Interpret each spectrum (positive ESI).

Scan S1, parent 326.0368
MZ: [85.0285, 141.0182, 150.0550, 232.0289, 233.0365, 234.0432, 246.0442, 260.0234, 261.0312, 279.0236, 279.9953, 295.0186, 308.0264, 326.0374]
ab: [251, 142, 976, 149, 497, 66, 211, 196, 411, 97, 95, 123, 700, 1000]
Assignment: [M+H]+ of C11H11N5O3S2, probably Urothion, CSc1c(C(O)CO)sc2nc3nc(N)[nH]c(=O)c3nc12. Estimated probability 0.76. It comes off at 88 s.
Structure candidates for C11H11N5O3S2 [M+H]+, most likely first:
  Urothion, CSc1c(C(O)CO)sc2nc3nc(N)[nH]c(=O)c3nc12 (0.76)
  other (0.24)
Peaks:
  85.0285 C4H5O2+
  150.0550 C8H8NO2+
  232.0289 C9H6N5OS+ loss of C2H6O2S
  233.0365 C9H7N5OS+•
  246.0442 C10H8N5OS+ loss of CH4O2S
  260.0234 C10H6N5O2S+ loss of CH6OS
  261.0312 C10H7N5O2S+•
  279.9953 C9H6N5O2S2+ loss of C2H6O
  295.0186 C10H9N5O2S2+•
  308.0264 C11H10N5O2S2+ loss of H2O
  326.0374 C11H12N5O3S2+ precursor

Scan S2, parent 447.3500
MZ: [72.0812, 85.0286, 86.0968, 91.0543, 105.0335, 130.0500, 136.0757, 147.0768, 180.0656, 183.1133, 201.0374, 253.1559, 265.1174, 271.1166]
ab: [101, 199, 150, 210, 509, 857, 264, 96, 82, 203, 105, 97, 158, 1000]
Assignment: Small ions: 147.0768 C5H11N2O3+, 136.0757 C8H10NO+, 130.0500 C5H8NO3+, 91.0543 C7H7+, 86.0968 C5H12N+, 85.0286 C4H5O2+, 72.0812 C4H10N+. It comes off at 89 s.

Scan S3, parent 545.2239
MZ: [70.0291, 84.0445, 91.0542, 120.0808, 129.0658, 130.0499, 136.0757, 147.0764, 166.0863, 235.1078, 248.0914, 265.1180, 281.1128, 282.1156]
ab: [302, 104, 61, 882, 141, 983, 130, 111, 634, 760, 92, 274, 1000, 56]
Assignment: Best ion formula, uncertain: C26H33N4O9+. Estimated probability 0.59. It comes off at 90 s.
Peaks:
  70.0291 C3H4NO+
  84.0445 C4H6NO+
  91.0542 C7H7+
  120.0808 C8H10N+
  129.0658 C5H9N2O2+
  130.0499 C5H8NO3+
  136.0757 C8H10NO+
  147.0764 C5H11N2O3+
  166.0863 C9H12NO2+
  235.1078 C12H15N2O3+
  248.0914 C13H14NO4+
  265.1180 C13H17N2O4+
  281.1128 C13H17N2O5+

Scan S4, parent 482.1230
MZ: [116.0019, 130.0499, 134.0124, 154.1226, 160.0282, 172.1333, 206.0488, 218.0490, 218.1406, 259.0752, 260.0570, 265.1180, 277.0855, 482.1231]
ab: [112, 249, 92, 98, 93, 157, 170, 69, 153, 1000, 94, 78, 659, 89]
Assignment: Small ions: 130.0499 C5H8NO3+. It comes off at 91 s.

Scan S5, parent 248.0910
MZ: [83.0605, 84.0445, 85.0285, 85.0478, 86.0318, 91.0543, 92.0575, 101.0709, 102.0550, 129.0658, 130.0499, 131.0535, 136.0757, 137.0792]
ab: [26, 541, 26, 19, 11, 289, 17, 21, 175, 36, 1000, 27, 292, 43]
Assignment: Tentatively N-Phenylacetylglutamic acid, O=C(O)CCC(NC(=O)Cc1ccccc1)C(=O)O or a related isomer (C13H15NO5, [M+H-H2O]+). Likely class: Carboxylic acids and derivatives. Estimated probability 0.63. It comes off at 91 s.
Structure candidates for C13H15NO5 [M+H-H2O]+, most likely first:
  N-Phenylacetylglutamic acid, O=C(O)CCC(NC(=O)Cc1ccccc1)C(=O)O (0.45)
  other (0.55)
Peaks:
  84.0445 C4H6NO+
  91.0543 C7H7+
  102.0550 C4H8NO2+
  130.0499 C5H8NO3+
  136.0757 C8H10NO+

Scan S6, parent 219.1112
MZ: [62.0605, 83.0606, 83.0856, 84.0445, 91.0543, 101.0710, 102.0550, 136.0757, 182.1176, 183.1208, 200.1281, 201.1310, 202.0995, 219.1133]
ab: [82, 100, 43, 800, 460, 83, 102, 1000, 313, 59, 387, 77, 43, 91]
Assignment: Likely formula C12H14N2O2 ([M+H]+, ion C12H15N2O2+). Estimated probability 0.85. It comes off at 100 s.
Peaks:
  62.0605 C2H8NO+
  83.0606 C4H7N2+
  83.0856 C6H11+
  84.0445 C4H6NO+
  91.0543 C7H7+
  101.0710 C4H9N2O+
  102.0550 C4H8NO2+
  136.0757 C8H10NO+ loss of C4H5NO
  219.1133 C12H15N2O2+ precursor

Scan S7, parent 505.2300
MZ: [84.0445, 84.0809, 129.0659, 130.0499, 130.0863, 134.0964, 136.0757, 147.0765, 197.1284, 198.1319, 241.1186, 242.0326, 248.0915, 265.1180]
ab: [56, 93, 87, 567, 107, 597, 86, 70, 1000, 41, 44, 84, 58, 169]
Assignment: Best ion formula, uncertain: C24H33N4O8+. This scan alone may not settle the call. Estimated probability 0.75. It comes off at 101 s.
Peaks:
  84.0445 C4H6NO+
  84.0809 C5H10N+
  129.0659 C5H9N2O2+
  130.0499 C5H8NO3+
  130.0863 C6H12NO2+
  134.0964 C9H12N+
  136.0757 C8H10NO+
  147.0765 C5H11N2O3+
  197.1284 C10H17N2O2+
  241.1186 C11H17N2O4+
  248.0915 C13H14NO4+
  265.1180 C13H17N2O4+

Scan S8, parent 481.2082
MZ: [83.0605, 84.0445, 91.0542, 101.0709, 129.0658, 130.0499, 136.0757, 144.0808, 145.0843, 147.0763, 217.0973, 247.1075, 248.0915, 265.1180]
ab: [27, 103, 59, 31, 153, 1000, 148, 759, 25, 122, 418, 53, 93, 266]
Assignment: Small ions: 147.0763 C5H11N2O3+, 144.0808 C10H10N+, 130.0499 C5H8NO3+, 129.0658 C5H9N2O2+, 91.0542 C7H7+, 84.0445 C4H6NO+. Formula candidates: C25H29N4O6+ (98% of fragment height). It comes off at 103 s.

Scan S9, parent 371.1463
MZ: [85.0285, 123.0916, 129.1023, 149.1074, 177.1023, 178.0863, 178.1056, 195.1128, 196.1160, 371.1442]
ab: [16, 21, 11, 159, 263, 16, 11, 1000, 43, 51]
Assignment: Small ions: 149.1074 C9H13N2+. Formula candidates: C17H19N6O4+ (100% of fragment height). It comes off at 103 s.

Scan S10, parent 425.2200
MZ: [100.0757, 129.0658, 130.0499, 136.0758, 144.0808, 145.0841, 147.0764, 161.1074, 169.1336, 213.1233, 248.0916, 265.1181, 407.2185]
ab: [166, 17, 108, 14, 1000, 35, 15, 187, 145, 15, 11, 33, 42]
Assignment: Small ions: 161.1074 C10H13N2+, 144.0808 C10H10N+, 130.0499 C5H8NO3+. It comes off at 104 s.

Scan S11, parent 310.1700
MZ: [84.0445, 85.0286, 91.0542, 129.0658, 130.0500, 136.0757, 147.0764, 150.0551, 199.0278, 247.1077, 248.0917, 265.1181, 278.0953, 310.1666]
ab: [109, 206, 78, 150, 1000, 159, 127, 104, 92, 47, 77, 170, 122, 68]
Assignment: Tentatively Glutamine, NC(=O)CCC(N)C(=O)O (C5H10N2O3, [2M+NH4]+). This ion alone may not settle the call. Estimated probability 0.53. It comes off at 106 s.
Peaks:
  84.0445 C4H6NO+
  85.0286 C4H5O2+
  91.0542 C7H7+
  129.0658 C5H9N2O2+
  130.0500 C5H8NO3+
  136.0757 C8H10NO+
  147.0764 C5H11N2O3+
  150.0551 C8H8NO2+

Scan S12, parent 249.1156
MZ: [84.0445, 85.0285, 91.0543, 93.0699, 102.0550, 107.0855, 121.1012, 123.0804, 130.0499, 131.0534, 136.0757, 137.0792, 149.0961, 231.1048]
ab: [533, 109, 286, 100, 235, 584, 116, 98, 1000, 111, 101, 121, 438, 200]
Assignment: Neutral losses: H2O to 231.1048. Small ions: 121.1012 C9H13+, 107.0855 C8H11+, 93.0699 C7H9+, 91.0543 C7H7+, 85.0285 C4H5O2+. It comes off at 106 s.

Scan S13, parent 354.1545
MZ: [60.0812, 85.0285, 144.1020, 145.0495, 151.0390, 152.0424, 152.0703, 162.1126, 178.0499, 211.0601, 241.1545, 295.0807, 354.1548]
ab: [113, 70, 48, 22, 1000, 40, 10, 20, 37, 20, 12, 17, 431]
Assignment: Likely formula C17H23NO7 ([M+H]+, ion C17H24NO7+). Estimated probability 0.83. It comes off at 107 s.
Structure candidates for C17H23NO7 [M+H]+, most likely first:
  COc1cc(C(=O)CC(=O)OC(CC(=O)[O-])C[N+](C)(C)C)ccc1O (in silico) (0.19)
  other (0.81)
Peaks:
  60.0812 C3H10N+
  85.0285 C4H5O2+
  144.1020 C7H14NO2+
  151.0390 C8H7O3+
  354.1548 C17H24NO7+ precursor

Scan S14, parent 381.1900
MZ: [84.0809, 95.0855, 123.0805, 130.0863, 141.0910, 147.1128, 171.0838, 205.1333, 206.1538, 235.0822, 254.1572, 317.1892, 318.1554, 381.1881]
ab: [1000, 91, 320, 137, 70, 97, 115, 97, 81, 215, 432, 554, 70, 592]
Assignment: Small ions: 147.1128 C6H15N2O2+, 95.0855 C7H11+, 84.0809 C5H10N+. It comes off at 107 s.

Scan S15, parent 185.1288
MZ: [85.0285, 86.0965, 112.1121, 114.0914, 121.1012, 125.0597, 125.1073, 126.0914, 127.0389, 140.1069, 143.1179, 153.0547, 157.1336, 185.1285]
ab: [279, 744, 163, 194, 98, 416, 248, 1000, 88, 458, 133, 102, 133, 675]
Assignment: Likely formula C9H16N2O2 ([M+H]+, ion C9H17N2O2+). Estimated probability 0.85. It comes off at 108 s.
Peaks:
  85.0285 C4H5O2+
  86.0965 C5H12N+ loss of C4H5NO2
  112.1121 C7H14N+ loss of C2H3NO2
  114.0914 C6H12NO+ loss of C3H5NO
  125.0597 C7H9O2+ loss of C2H8N2
  125.1073 C7H13N2+ loss of C2H4O2
  126.0914 C7H12NO+ loss of C2H5NO
  140.1069 C8H14NO+ loss of CH3NO
  143.1179 C7H15N2O+ loss of C2H2O
  157.1336 C8H17N2O+ loss of CO
  185.1285 C9H17N2O2+ precursor

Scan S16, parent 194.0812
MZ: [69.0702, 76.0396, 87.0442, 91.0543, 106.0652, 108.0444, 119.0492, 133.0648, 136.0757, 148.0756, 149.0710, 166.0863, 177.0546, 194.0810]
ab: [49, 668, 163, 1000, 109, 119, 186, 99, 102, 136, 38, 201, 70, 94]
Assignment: Likely formula C10H11NO3 ([M+H]+, ion C10H12NO3+). This scan alone may not settle the call. Estimated probability 0.78. It comes off at 109 s.
Structure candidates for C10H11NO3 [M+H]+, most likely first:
  Phenylacetylglycine, O=C(O)CNC(=O)Cc1ccccc1 (0.25)
  other (0.75)
Peaks:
  69.0702 C5H9+
  76.0396 C2H6NO2+
  87.0442 C4H7O2+
  91.0543 C7H7+
  106.0652 C7H8N+ loss of C3H4O3
  108.0444 C6H6NO+ loss of C4H6O2
  119.0492 C8H7O+ loss of C2H5NO2
  133.0648 C9H9O+ loss of CH3NO2
  136.0757 C8H10NO+ loss of C2H2O2
  148.0756 C9H10NO+ loss of CH2O2
  166.0863 C9H12NO2+ loss of CO
  177.0546 C10H9O3+ loss of NH3
  194.0810 C10H12NO3+ precursor

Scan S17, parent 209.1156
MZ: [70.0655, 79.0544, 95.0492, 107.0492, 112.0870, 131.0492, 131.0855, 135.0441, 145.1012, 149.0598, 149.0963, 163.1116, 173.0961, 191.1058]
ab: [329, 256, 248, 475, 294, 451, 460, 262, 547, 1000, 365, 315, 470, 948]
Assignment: Neutral losses: H2O to 191.1058. Small ions: 149.0963 C10H13O+, 145.1012 C11H13+, 131.0855 C10H11+, 112.0870 C5H10N3+, 107.0492 C7H7O+, 95.0492 C6H7O+, 79.0544 C6H7+, 70.0655 C4H8N+. It comes off at 109 s.

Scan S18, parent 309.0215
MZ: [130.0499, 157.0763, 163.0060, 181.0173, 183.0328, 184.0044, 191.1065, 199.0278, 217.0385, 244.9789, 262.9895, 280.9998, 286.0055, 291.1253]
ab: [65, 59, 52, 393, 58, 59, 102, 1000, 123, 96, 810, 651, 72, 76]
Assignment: Reads as calcium adduct ion (CaC11H13N2O4S+). Estimated probability 0.67. It comes off at 110 s.

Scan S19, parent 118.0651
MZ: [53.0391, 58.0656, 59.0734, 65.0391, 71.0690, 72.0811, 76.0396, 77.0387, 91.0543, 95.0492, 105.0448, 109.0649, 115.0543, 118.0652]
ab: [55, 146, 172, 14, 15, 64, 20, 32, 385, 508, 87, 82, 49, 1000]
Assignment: The ion is C8H8N+. It comes off at 111 s.

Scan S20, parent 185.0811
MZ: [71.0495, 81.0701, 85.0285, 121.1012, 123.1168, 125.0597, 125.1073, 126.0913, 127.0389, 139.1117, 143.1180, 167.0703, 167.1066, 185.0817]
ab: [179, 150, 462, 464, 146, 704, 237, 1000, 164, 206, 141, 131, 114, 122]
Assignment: The ion is C9H13O4+. It comes off at 111 s.

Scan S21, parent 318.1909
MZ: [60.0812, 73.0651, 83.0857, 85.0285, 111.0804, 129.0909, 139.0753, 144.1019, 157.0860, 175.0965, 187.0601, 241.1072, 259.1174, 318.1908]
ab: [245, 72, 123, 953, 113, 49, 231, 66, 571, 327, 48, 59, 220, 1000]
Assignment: A weak lead: CAR 8:1;O2, C15H27NO6, [M+H]+. Estimated probability 0.52. It comes off at 111 s.
Peaks:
  60.0812 C3H10N+
  73.0651 C4H9O+
  83.0857 C6H11+
  85.0285 C4H5O2+
  111.0804 C7H11O+
  129.0909 C7H13O2+
  139.0753 C8H11O2+
  144.1019 C7H14NO2+
  157.0860 C8H13O3+
  175.0965 C8H15O4+
  187.0601 C8H11O5+
  241.1072 C12H17O5+ loss of C3H11NO
  259.1174 C12H19O6+ loss of C3H9N
  318.1908 C15H28NO6+ precursor

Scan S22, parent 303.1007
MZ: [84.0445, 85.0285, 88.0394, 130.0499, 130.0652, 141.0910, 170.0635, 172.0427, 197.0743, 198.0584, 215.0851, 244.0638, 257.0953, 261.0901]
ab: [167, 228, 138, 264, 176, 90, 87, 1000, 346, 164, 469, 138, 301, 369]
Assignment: Likely formula C12H18N2O5S ([M+H]+, ion C12H19N2O5S+). Likely class: Carboxylic acids and derivatives. Estimated probability 0.87. It comes off at 112 s.
Peaks:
  84.0445 C4H6NO+
  85.0285 C4H5O2+
  88.0394 C3H6NO2+
  130.0499 C5H8NO3+
  130.0652 C9H8N+
  141.0910 C8H13O2+
  170.0635 C8H12NOS+
  172.0427 C7H10NO2S+
  197.0743 C9H13N2OS+
  198.0584 C9H12NO2S+
  215.0851 C9H15N2O2S+ loss of C3H4O3
  244.0638 C10H14NO4S+ loss of C2H5NO
  257.0953 C11H17N2O3S+ loss of CH2O2
  261.0901 C10H17N2O4S+ loss of C2H2O

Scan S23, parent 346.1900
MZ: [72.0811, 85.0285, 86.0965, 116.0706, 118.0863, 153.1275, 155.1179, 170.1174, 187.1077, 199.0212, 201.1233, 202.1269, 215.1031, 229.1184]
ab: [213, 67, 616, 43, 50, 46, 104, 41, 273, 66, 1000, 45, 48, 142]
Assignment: Small ions: 86.0965 C5H12N+, 85.0285 C4H5O2+, 72.0811 C4H10N+. It comes off at 112 s.

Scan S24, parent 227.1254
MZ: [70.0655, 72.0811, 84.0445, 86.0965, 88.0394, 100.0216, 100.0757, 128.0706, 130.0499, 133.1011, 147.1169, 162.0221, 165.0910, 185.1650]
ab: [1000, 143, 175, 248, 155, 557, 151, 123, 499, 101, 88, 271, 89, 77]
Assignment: Small ions: 86.0965 C5H12N+, 72.0811 C4H10N+, 70.0655 C4H8N+. It comes off at 113 s.

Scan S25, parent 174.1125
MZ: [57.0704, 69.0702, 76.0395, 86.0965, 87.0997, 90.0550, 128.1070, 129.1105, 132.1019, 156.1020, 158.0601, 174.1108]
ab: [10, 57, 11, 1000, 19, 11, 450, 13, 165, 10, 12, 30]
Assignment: Tentatively N-acetyl-l-leucine, CC(=O)NC(CC(C)C)C(=O)O or a related isomer (C8H15NO3, [M+H]+). Likely class: Carboxylic acids and derivatives. Estimated probability 0.64. It comes off at 113 s.
Structure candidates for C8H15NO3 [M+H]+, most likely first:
  N-acetyl-l-leucine, CC(=O)NC(CC(C)C)C(=O)O (0.64)
  N-Acetyl-allo-isoleucine, CCC(C)C(NC(C)=O)C(=O)O (0.06)
  N-acetyl-d-norleucine, CCCCC(NC(C)=O)C(=O)O (0.06)
  other (0.24)
Peaks:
  69.0702 C5H9+
  86.0965 C5H12N+ loss of C3H4O3
  128.1070 C7H14NO+ loss of CH2O2
  132.1019 C6H14NO2+ loss of C2H2O
  174.1108 C8H16NO3+ precursor

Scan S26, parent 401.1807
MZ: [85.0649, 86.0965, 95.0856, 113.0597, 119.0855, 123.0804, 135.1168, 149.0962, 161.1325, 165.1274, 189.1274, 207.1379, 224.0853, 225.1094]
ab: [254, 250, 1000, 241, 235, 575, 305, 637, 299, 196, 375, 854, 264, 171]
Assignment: Small ions: 161.1325 C12H17+, 149.0962 C10H13O+, 135.1168 C10H15+, 119.0855 C9H11+, 95.0856 C7H11+, 86.0965 C5H12N+, 85.0649 C5H9O+. It comes off at 113 s.

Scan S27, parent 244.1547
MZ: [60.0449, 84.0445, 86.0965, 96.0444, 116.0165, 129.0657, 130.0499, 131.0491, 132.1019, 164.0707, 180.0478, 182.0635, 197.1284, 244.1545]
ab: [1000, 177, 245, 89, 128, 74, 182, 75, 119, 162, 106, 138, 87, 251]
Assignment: Best ion formula, uncertain: C12H22NO4+. Estimated probability 0.78. It comes off at 114 s.
Peaks:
  60.0449 C2H6NO+
  84.0445 C4H6NO+
  86.0965 C5H12N+
  96.0444 C5H6NO+
  130.0499 C5H8NO3+
  131.0491 C9H7O+
  132.1019 C6H14NO2+
  164.0707 C9H10NO2+ loss of C3H12O2
  244.1545 C12H22NO4+ precursor

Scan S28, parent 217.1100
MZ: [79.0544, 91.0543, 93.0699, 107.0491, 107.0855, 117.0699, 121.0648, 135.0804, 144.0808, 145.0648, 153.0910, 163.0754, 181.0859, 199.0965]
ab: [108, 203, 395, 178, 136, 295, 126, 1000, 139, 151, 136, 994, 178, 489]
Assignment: Small ions: 144.0808 C10H10N+, 107.0855 C8H11+, 93.0699 C7H9+, 79.0544 C6H7+. It comes off at 115 s.

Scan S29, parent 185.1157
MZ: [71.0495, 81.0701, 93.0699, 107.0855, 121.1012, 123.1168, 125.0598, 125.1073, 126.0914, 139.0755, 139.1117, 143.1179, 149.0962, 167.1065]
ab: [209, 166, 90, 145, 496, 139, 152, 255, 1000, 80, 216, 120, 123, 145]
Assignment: The ion is C10H17O3+. Estimated probability 0.91. It comes off at 115 s.
Peaks:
  71.0495 C4H7O+
  81.0701 C6H9+
  93.0699 C7H9+ loss of C3H8O3
  107.0855 C8H11+ loss of C2H6O3
  121.1012 C9H13+ loss of CH2O2 + H2O
  123.1168 C9H15+ loss of CH2O3
  125.0598 C7H9O2+ loss of C3H8O
  139.0755 C8H11O2+ loss of C2H6O
  139.1117 C9H15O+ loss of CH2O2
  149.0962 C10H13O+ loss of 2 H2O
  167.1065 C10H15O2+ loss of H2O

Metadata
Species: Homo sapiens
MS platform: Q Exactive
Run details: method: C18 positive ESI, Q Exactive; clinical group: healthy; material: urine; extract: methanol
Study: Amerindians UrbanizationGradient
Accession: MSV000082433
